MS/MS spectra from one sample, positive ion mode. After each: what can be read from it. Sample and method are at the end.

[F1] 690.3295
MZ 70.0655 INT 8555 = C4H8N+
MZ 72.0811 INT 8193 = C4H10N+
MZ 84.0446 INT 2661 = C4H6NO+
MZ 84.0809 INT 2081 = C5H10N+
MZ 86.0966 INT 10000 = C5H12N+
MZ 87.0554 INT 1798 = C3H7N2O+
MZ 102.0549 INT 2622 = C4H8NO2+
MZ 201.1234 INT 2810 = C9H17N2O3+
MZ 241.0820 INT 1659 = C10H13N2O5+
MZ 244.1289 INT 2120 = C10H18N3O4+
-> C28H48N7O13+; most likely C28H47N7O13 as [M+H]+. No structure assigned. A better scan would help confirm this. (p = 0.77). RT 120 s.

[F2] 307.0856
MZ 86.0965 INT 1204
MZ 120.0444 INT 739 = C7H6NO+
MZ 123.0792 INT 1022 = C6H9N3+•
MZ 124.0870 INT 3250 = C6H10N3+
MZ 136.0394 INT 1003 = C7H6NO2+
MZ 148.0506 INT 822 = C7H6N3O+
MZ 184.0064 INT 2205 = C7H6NO3S+
MZ 204.0439 INT 3896 = C6H10N3O3S+
MZ 241.1085 INT 1353 = C13H13N4O+
MZ 307.0854 INT 10000 = C13H15N4O3S+ (precursor)
-> [M+H]+ of C13H14N4O3S, probably Cc1cc(C)nc(NS(=O)(=O)c2ccc(NC=O)cc2)n1. (p = 0.72). RT 121 s.
Candidates for C13H14N4O3S [M+H]+, with the chance of each: Cc1cc(C)nc(NS(=O)(=O)c2ccc(NC=O)cc2)n1, p=72%; other, p=28%

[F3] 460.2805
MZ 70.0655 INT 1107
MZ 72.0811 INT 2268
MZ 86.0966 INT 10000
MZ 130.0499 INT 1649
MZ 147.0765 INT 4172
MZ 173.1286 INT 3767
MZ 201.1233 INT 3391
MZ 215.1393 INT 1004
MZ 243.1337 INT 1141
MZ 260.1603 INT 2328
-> Tentative formulas, best first: C25H38N3O5+ 0.32. Fragments with one fitting formula: 147.0765 C5H11N2O3+, 130.0499 C5H8NO3+, 86.0966 C5H12N+, 72.0811 C4H10N+, 70.0655 C4H8N+. Commonly read as 86.0966 (leucine or isoleucine immonium), though other structures fit. RT 120 s.

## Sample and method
Organism: Mus musculus
Mass spectrometer: Q Exactive
Strain: C57BL/6N
Material: feces
Method: C18 UHPLC, Q Exactive, positive mode
Title: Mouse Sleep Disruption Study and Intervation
Keywords: Sleep Disruption
